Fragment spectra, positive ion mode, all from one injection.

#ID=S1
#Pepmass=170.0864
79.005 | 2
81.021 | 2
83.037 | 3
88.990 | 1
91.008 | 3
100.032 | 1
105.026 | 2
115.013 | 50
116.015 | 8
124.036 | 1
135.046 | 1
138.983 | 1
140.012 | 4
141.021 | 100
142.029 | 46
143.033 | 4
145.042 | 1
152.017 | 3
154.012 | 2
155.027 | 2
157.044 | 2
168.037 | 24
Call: Probably not a sample metabolite as such: calcium adduct ion, CaC7H16NO+. RT = 2.7 min

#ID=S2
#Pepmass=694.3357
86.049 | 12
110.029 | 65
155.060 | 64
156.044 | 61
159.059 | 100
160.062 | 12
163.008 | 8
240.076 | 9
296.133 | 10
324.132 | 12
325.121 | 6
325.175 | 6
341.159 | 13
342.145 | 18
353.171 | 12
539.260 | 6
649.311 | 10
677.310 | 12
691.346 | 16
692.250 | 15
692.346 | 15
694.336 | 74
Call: Losses from the precursor: NH3 to 677.310, CH3NO to 649.311. RT = 2.9 min

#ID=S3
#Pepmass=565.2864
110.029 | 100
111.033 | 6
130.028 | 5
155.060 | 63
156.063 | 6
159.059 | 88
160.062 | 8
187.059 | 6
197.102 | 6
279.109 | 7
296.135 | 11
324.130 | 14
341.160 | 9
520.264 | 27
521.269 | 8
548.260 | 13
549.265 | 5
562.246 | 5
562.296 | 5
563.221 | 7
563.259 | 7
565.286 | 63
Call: Losses from the precursor: NH3 to 548.260, CH3NO to 520.264. RT = 3.0 min

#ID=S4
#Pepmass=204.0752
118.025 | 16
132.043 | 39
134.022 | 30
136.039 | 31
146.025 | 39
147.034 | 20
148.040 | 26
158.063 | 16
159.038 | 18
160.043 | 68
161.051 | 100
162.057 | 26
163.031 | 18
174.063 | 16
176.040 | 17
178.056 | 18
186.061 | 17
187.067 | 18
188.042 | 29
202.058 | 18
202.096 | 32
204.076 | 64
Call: Probably not a sample metabolite as such: calcium adduct ion, CaC7H18NOS+. RT = 3.0 min

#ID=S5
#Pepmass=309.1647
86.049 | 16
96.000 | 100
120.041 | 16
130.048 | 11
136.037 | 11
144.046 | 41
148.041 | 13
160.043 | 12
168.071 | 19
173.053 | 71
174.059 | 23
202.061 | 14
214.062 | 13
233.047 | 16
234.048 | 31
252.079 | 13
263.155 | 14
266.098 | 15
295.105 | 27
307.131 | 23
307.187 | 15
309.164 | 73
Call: Probably not a sample metabolite as such: calcium adduct ion, CaC10H29N4O2S+. RT = 3.1 min

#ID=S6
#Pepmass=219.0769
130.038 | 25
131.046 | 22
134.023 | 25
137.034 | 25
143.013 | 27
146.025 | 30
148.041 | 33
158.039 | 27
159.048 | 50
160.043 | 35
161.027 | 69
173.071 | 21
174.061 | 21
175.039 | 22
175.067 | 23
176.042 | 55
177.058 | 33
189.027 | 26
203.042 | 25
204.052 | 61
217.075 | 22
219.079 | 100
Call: Losses from the precursor: CH2O2 to 173.071. RT = 3.3 min

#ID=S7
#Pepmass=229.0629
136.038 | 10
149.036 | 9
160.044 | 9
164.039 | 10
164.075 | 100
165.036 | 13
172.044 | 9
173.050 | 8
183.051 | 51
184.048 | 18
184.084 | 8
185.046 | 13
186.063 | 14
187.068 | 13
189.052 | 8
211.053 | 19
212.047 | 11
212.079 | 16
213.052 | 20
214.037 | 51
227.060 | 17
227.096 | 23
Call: Ion formula probably C12H9N2O3+. A better scan would help confirm this. Some main peaks are unassigned, so the spectrum may be mixed. RT = 3.4 min

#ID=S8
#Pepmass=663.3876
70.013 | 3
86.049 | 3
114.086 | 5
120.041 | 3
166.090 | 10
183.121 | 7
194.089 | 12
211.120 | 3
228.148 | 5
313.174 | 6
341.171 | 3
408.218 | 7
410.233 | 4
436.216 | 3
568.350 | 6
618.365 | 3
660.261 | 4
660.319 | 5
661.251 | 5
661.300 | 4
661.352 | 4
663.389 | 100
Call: Losses from the precursor: CH3NO to 618.365. RT = 3.5 min

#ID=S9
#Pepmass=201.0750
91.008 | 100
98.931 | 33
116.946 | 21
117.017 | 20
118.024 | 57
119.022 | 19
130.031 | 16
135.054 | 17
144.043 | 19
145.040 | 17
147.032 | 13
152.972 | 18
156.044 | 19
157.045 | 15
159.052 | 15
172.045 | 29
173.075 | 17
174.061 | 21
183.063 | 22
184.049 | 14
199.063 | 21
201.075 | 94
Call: Losses from the precursor: NH3 to 184.049, H2O to 183.063. RT = 3.7 min

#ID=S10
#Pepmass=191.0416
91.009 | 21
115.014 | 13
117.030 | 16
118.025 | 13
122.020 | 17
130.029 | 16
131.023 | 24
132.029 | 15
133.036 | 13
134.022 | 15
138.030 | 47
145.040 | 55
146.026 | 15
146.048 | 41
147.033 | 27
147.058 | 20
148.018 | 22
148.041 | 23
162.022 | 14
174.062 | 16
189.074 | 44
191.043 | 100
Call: Probably not a sample metabolite as such: calcium adduct ion, CaC6H15O2S+. RT = 3.8 min

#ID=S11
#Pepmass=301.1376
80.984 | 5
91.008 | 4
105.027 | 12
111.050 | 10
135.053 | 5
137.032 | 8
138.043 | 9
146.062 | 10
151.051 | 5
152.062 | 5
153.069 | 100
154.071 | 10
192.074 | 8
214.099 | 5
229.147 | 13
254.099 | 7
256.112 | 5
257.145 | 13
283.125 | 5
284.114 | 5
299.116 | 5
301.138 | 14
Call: Tentative formulas, best first: C17H18FN2O2+ (score 0.67, explains 54%). If right, neutral C17H17FN2O2, [M+H]+. Under C17H18FN2O2+: fragment formulas: 283.125 C17H16FN2O+, 257.145 C16H18FN2+, 256.112 C16H15FNO+, 254.099 C16H13FNO+, 153.069 C12H9+, 151.051 C7H7N2O2+, 146.062 C6H9FNO2+. Losses from the precursor: CO2 to 257.145. RT = 3.9 min

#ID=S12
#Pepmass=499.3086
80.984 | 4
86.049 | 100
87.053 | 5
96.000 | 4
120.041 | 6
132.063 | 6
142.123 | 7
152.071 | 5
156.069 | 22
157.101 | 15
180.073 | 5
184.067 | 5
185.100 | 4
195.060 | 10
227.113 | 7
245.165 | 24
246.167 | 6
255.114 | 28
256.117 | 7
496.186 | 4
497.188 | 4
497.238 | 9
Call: Small ions: 157.101 C12H13+, 142.123 C8H16NO+. RT = 4.0 min

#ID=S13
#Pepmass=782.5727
86.049 | 3
124.960 | 2
146.946 | 17
164.961 | 1
184.044 | 100
185.047 | 5
575.504 | 6 C37H67O4+
576.501 | 2
597.483 | 12
598.487 | 5
599.491 | 1
721.481 | 11
722.483 | 7
723.487 | 2
780.555 | 14
782.570 | 10 precursor
Call: Ion formula probably C44H81NO8P+. This ion alone may not settle the call. RT = 6.2 min

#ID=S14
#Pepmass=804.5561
86.050 | 7
95.043 | 3
146.946 | 100 CHNaO5P+
164.954 | 5
184.040 | 6 C11H6NO2+
184.862 | 2
195.059 | 6
263.212 | 3
328.310 | 3
465.230 | 7
502.324 | 2
524.316 | 2
599.497 | 25
600.509 | 15
601.503 | 5
621.486 | 92
622.487 | 30
623.500 | 9
745.482 | 69 C41H71NaO8P+ (loss of C3H9N)
746.483 | 33
747.487 | 10
804.558 | 83 precursor
Call: Ion formula probably C44H80NNaO8P+. Likely class: Glycerophospholipids. RT = 6.2 min

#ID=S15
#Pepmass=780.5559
86.049 | 5
124.962 | 2
146.947 | 51 CHNaO5P+
147.950 | 1
164.960 | 3
184.044 | 100
185.047 | 5
239.215 | 2
263.218 | 1
441.229 | 1
465.229 | 3
466.235 | 1
575.502 | 18
576.507 | 8
577.510 | 2
597.484 | 31
598.487 | 13
599.491 | 3
721.481 | 32 C39H71NaO8P+ (loss of C3H9N)
722.484 | 14
723.483 | 3
780.557 | 39 precursor
Call: Tentatively the lipid PC 34:2 (C42H80NO8P, [M+Na]+). RT = 6.3 min

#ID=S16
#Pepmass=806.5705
86.049 | 11
146.947 | 100 C3O5P+
164.961 | 8
195.058 | 4
467.245 | 5
493.373 | 6
599.503 | 13 C39H67O4+
600.509 | 5 C35H71NO4P+
601.519 | 23 C39H69O4+
602.529 | 6
621.485 | 25
622.491 | 11
623.502 | 49
624.505 | 22
625.508 | 9
745.478 | 24
746.483 | 11
747.499 | 50 C43H72O8P+ (loss of C3H9N)
748.502 | 21
749.504 | 8
804.554 | 30
806.572 | 65 precursor
Call: Ion formula probably C46H81NO8P+. RT = 6.6 min

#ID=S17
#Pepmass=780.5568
86.048 | 10
109.059 | 4
146.947 | 100 C3O5P+
164.962 | 9
184.044 | 73
185.047 | 4
239.215 | 4
465.234 | 5
521.408 | 14
522.411 | 5
523.416 | 3
575.503 | 36
576.508 | 15
577.505 | 5
597.484 | 77
598.488 | 29
599.491 | 7
721.480 | 79 C39H71NaO8P+ (loss of C3H9N)
722.486 | 31
723.484 | 7
777.580 | 4
780.557 | 90 precursor
Call: Ion formula probably C42H80NNaO8P+. Likely class: Glycerophospholipids. RT = 6.9 min

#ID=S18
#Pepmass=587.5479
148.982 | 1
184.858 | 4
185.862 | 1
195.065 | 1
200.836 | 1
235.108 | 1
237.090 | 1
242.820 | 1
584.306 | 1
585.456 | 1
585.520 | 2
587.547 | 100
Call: Reads as inorganic or metal-containing ion. A better scan would help confirm this. RT = 7.0 min

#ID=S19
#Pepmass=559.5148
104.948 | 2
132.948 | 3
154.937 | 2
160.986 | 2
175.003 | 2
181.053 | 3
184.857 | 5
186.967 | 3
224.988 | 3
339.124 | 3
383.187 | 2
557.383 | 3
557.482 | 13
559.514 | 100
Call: Reads as inorganic or metal-containing ion. A better scan would help confirm this. RT = 7.5 min

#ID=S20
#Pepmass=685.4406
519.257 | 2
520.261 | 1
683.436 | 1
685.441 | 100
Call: Ion formula probably C42H63NaO4P+. This ion alone may not settle the call. RT = 8.0 min

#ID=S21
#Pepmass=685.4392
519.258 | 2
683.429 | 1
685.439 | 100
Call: Ion formula probably C42H63NaO4P+. This ion alone may not settle the call. RT = 8.0 min

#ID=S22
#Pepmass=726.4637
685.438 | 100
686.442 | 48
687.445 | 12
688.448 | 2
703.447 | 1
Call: Tentative formulas, best first: C35H68NO14+ (score 0.10, explains 95%). RT = 8.4 min

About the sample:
Instrument: impact HD
Study design: Bacterial strains (Paenibacillus peoriae, Pseudomonas fluorescens and an unknown Paenibacillus) were grown on ground coffee and sampled over a time course of 0 to 7 days. Coffee without inoculum serves as a matrix control.
Run type: medium control
Extract: 50% methanol in water
Time: day 2
Material: ground coffee culture extract
Title: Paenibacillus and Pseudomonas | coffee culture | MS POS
